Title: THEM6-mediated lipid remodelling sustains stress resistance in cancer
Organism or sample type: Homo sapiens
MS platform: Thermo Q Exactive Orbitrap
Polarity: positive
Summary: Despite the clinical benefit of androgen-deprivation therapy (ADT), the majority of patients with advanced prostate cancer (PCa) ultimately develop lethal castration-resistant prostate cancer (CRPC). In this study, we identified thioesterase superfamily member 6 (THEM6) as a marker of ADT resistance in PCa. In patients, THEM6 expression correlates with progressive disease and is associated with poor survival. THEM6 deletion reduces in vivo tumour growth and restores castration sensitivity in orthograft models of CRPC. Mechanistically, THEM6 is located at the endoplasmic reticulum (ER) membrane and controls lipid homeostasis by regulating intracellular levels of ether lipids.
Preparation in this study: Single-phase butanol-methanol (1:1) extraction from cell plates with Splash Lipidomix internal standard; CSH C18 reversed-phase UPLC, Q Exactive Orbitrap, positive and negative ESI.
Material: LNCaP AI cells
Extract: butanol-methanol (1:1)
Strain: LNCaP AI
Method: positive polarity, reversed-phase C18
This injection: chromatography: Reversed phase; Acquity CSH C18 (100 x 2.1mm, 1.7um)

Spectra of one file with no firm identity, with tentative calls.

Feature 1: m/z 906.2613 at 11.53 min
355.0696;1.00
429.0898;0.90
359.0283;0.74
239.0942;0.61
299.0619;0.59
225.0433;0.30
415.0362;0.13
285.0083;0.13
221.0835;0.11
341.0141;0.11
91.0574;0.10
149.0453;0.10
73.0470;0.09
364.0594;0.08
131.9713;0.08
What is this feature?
Reads as siloxane background ion. Confidence 0.95.

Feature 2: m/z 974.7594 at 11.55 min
184.0734;1.00 (C5H15NO4P+)
371.1466;0.04
86.0967;0.03
300.7815;0.03
265.9377;0.03
What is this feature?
Probably PC 50:6, C58H104NO8P, as [M+H]+. Confidence 0.80.

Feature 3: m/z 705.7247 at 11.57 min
705.7216;1.00 (C46H93N2O2+ (precursor))
270.3156;0.22 (C18H40N+)
435.4301;0.16 (C28H55N2O+)
166.1228;0.07 (C10H16NO+)
184.1335;0.06 (C10H18NO2+)
436.4147;0.06 (C28H54NO2+)
542.1779;0.06
281.2398;0.05
260.2765;0.04
59.0494;0.04 (C3H7O+)
50.0262;0.03
Identity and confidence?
C46H93N2O2+; most likely C46H92N2O2 as [M+H]+. No structure assigned. Confidence 0.71.
Structure candidates for C46H92N2O2 [M+H]+, most likely first: N,N'-dioctadecyldecanediamide, CCCCCCCCCCCCCCCCCCNC(=O)CCCCCCCCC(=O)NCCCCCCCCCCCCCCCCCC 50%; not listed 50%

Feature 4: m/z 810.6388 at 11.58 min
363.2888;1.00 (C23H39O3+)
448.3564;0.70 (C24H51NO4P+)
451.5328;0.10
243.9866;0.09
655.9095;0.09
740.8834;0.09
97.0650;0.08 (C6H9O+)
118.0816;0.08
159.1158;0.08
81.0703;0.08 (C6H9+)
Which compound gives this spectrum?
C47H89NO7P+; most likely C47H88NO7P as [M+H]+. No structure assigned. Confidence 0.80.

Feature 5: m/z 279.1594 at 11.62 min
149.0234;1.00 (C8H5O3+ (loss of C8H18O))
57.0703;0.05 (C4H9+)
Identity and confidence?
C16H23O4+; most likely C16H22O4 as [M+H]+. No structure assigned. Confidence 0.77.
Structure candidates for C16H22O4 [M+H]+, most likely first: Dibutyl phthalate, CCCCOC(=O)c1ccccc1C(=O)OCCCC 47%; Octyl hydrogen phthalate, CCCCCCCCOC(=O)c1ccccc1C(=O)O 12%; Diisobutyl phthalate, CC(C)COC(=O)c1ccccc1C(=O)OCC(C)C 7%; Butyl isobutyl phthalate, CCCCOC(=O)c1ccccc1C(=O)OCC(C)C 6%; not listed 28%

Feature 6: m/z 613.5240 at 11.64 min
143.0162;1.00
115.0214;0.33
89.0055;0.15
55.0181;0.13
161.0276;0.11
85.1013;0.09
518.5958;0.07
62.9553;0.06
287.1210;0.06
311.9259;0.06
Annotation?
Fragments with one fitting formula: 85.1013 C6H13+, 55.0181 C3H3O+.

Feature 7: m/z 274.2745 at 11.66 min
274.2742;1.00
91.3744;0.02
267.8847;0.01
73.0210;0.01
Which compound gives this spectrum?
Ion formula C16H36NO2+; adduct and structure open. A better scan would help confirm this.

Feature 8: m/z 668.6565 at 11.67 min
650.6443;1.00 (C42H84NO3+ (loss of H2O))
60.0447;0.36 (C2H6NO+)
300.2895;0.34 (C18H38NO2+)
282.2788;0.33 (C18H36NO+)
264.2688;0.20 (C18H34N+)
632.6293;0.14
318.3004;0.13 (C18H40NO3+)
668.6502;0.06 (C42H86NO4+ (precursor))
368.3911;0.05
583.2411;0.04
535.1682;0.04
396.8618;0.04
457.7128;0.03
74.0371;0.03
59.0496;0.03
Identity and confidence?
Tentatively the lipid Cer 42:0;O3 (C42H85NO4, [M+H]+). Confidence 0.69.

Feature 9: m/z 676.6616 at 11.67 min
60.0447;1.00 (C2H6NO+)
280.2628;0.41 (C18H34NO+)
658.6461;0.41
560.5401;0.09 (C37H70NO2+ (loss of C7H16O))
313.2928;0.08
195.7639;0.08
325.3522;0.08
59.0493;0.08 (C3H7O+)
159.9201;0.08
What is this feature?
C44H86NO3+; most likely C44H85NO3 as [M+H]+. No structure assigned. Confidence 0.81.

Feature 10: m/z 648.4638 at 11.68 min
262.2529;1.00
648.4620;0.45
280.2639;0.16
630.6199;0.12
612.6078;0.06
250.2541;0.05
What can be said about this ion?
Tentative composition C42H64O3P+. The selected precursor is its M+1 isotope peak.

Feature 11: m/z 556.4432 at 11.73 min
133.0858;1.00 (C6H13O3+)
89.0597;0.83 (C4H9O2+)
371.2271;0.58 (C16H35O9+ (loss of C12H27N))
177.1119;0.34 (C8H17O4+)
283.1743;0.09 (C12H27O7+)
364.2946;0.09
221.1386;0.08 (C10H21O5+)
283.9593;0.07
292.8768;0.07
408.0372;0.07
164.9317;0.06
60.8929;0.06
121.0273;0.06
51.9044;0.06
Annotation?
Likely Octaethylene glycol monododecyl ether, CCCCCCCCCCCCOCCOCCOCCOCCOCCOCCOCCOCCO or a close isomer (C28H58O9, [M+NH4]+). Class: Organooxygen compounds. Confidence 0.74.
Structure candidates for C28H58O9 [M+NH4]+, most likely first: Octaethylene glycol monododecyl ether, CCCCCCCCCCCCOCCOCCOCCOCCOCCOCCOCCOCCO 74%; not listed 26%

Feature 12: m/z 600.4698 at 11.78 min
404.8477;1.00
133.0859;0.58 (C6H13O3+)
89.0597;0.54 (C4H9O2+)
386.8374;0.49
250.2533;0.28 (C17H32N+)
177.1125;0.25 (C8H17O4+)
415.2534;0.24 (C18H39O10+ (loss of C12H27N))
284.8894;0.19
209.8627;0.06
506.5816;0.05
469.3994;0.05
548.3436;0.05
Annotation?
Ion formula C30H66NO10+; adduct and structure open. Confidence 1.00.

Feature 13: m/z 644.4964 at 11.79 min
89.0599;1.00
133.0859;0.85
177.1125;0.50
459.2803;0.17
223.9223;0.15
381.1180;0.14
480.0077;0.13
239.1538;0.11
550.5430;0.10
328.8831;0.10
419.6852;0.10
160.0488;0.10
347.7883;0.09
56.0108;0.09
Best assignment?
Fragments with one fitting formula: 133.0859 C6H13O3+, 89.0599 C4H9O2+.

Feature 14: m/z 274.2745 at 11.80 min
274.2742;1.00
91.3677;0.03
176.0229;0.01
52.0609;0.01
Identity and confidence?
Ion formula C16H36NO2+; adduct and structure open. A better scan would help confirm this.

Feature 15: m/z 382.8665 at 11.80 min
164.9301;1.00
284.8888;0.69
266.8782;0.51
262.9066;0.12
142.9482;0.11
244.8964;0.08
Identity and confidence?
Reads as inorganic or metal-containing ion. Confidence 0.80.
